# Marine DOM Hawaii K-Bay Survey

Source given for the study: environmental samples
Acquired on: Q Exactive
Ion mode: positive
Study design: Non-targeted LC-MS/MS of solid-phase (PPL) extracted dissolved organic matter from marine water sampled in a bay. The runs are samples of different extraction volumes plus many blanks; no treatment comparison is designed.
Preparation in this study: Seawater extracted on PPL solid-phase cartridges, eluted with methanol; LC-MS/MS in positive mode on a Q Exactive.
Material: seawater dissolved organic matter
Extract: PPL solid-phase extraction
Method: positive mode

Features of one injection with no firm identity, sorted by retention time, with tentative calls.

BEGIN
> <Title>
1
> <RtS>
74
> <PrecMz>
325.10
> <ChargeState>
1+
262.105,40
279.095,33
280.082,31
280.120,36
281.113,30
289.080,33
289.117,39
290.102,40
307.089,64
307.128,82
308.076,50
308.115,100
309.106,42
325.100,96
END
No confident formula. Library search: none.

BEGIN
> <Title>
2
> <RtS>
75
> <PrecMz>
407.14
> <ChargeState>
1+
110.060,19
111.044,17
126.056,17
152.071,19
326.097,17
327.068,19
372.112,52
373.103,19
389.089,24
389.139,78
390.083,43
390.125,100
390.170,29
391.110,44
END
Fragments with one fitting formula: 152.071 C8H10NO2+, 126.056 C6H8NO2+, 110.060 C6H8NO+. No confident formula. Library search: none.

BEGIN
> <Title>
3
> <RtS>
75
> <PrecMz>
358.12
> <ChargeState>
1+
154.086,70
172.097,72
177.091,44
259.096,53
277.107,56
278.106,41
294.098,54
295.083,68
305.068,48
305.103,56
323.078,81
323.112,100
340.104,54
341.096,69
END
Fragments with one fitting formula: 154.086 C8H12NO2+. No confident formula. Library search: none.
